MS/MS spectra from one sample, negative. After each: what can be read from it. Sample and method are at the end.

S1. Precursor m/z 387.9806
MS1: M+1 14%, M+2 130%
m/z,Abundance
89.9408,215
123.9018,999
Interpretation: Reads as inorganic or metal-containing ion. Confidence 0.80. RT = 243 s Energy setting: 77.

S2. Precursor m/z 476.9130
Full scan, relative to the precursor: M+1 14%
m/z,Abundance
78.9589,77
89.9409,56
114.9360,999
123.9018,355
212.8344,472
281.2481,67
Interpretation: Reads as inorganic or metal-containing ion. Confidence 0.80. RT = 243 s Energy setting: 77.

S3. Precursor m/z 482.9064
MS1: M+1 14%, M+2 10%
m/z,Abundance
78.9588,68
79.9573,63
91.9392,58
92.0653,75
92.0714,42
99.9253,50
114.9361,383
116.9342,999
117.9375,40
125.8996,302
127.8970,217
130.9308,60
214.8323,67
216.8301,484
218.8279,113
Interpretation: Reads as inorganic or metal-containing ion. Confidence 0.65. RT = 243 s Energy setting: 77.

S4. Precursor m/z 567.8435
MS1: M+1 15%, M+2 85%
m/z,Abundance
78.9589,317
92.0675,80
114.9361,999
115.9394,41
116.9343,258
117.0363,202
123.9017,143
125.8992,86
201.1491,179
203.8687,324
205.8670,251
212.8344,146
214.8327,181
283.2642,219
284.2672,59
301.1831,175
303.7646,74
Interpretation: Reads as inorganic or metal-containing ion. Confidence 0.80. RT = 244 s Energy setting: 77.

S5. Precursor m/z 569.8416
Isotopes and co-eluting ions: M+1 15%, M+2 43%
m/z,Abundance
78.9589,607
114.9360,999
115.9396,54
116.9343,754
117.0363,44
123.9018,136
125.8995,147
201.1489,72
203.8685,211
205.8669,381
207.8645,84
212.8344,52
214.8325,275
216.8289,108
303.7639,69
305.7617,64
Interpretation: Reads as inorganic or metal-containing ion. Confidence 0.80. RT = 244 s Energy setting: 77.

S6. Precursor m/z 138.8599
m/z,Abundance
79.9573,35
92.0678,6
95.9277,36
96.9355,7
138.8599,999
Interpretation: Reads as inorganic or metal-containing ion. Confidence 0.80. RT = 245 s Energy setting: 77.

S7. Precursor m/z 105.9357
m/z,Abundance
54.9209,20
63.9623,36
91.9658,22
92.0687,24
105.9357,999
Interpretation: Reads as inorganic or metal-containing ion. Confidence 0.65. RT = 245 s Energy setting: 77.

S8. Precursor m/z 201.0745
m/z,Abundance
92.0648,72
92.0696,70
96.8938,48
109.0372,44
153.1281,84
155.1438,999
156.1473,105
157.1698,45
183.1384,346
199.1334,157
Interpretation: No formula scored well. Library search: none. The spectrum may be mixed. RT = 246 s Energy setting: 77.

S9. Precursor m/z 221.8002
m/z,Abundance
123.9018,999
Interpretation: Reads as inorganic or metal-containing ion. Confidence 0.80. RT = 246 s Energy setting: 77.

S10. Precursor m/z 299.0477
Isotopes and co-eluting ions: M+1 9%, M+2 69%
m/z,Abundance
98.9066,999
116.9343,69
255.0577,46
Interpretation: Reads as inorganic or metal-containing ion. Confidence 0.65. RT = 246 s Energy setting: 77.

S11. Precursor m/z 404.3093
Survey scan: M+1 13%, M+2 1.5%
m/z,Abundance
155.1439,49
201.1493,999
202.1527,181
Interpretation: The ion is C22H43O6-. What was isolated is the M+1 isotope of that ion. Confidence 0.97. RT = 247 s Energy setting: 77.

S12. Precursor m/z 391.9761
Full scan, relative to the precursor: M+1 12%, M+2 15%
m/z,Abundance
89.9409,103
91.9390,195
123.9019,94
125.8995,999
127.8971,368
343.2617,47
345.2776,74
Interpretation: Reads as inorganic or metal-containing ion. Confidence 0.80. RT = 247 s Energy setting: 77.

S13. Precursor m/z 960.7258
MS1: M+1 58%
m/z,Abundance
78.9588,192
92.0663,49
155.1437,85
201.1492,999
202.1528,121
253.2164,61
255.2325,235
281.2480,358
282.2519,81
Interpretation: Tentative composition C53H103NO11P-. Confidence 0.61. RT = 248 s Energy setting: 77.
Peaks:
  78.9588 O3P-
  155.1437 C10H19O-
  201.1492 C11H21O3-
  253.2164 C16H29O2-
  255.2325 C16H31O2-
  281.2480 C18H33O2-

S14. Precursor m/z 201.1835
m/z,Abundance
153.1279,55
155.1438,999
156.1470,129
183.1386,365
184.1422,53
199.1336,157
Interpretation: No formula scored well. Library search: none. The spectrum may be mixed. RT = 250 s Energy setting: 77.

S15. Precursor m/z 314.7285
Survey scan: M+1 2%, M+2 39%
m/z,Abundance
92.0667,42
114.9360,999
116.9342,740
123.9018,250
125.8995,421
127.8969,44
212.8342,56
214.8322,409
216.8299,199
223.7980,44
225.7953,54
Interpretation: Reads as inorganic or metal-containing ion. Confidence 0.80. RT = 251 s Energy setting: 77.

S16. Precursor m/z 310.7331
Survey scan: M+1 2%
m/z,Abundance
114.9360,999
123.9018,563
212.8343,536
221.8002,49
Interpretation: Reads as inorganic or metal-containing ion. Confidence 0.80. RT = 251 s Energy setting: 77.

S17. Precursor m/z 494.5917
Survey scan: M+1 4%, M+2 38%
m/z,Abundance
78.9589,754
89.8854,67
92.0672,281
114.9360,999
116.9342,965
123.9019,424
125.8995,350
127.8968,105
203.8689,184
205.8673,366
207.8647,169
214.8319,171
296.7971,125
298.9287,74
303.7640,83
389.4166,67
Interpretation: Reads as inorganic or metal-containing ion. Confidence 0.80. RT = 252 s Energy setting: 77.

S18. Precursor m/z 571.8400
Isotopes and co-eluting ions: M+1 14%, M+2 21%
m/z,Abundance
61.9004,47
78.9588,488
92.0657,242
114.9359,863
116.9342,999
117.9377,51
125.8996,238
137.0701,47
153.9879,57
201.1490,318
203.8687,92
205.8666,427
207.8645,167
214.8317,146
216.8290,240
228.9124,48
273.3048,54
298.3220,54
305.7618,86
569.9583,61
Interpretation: Reads as inorganic or metal-containing ion. Confidence 0.65. RT = 253 s Energy setting: 77.

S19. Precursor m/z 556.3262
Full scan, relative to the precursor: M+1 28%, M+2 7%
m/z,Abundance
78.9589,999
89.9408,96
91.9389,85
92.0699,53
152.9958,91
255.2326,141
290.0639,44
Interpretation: Tentative formulas, best first: C25H51NO10P- (score 0.39, explains 68%). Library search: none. RT = 253 s Energy setting: 77.

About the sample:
Acquired on: Thermo Q Exactive Orbitrap
Run type: pooled QC
Method: MS/MS negative mode
Run details: chromatography: HILIC; SeQuant ZIC-pHILIC (150 x 4.2 mm, 5 um); material: Cultured cells
Dataset: Chemoresistant Cancer Cell Lines are Characterized by Migratory, Amino Acid Metabolism, Protein Catabolism and IFN1 Signalling Perturbations
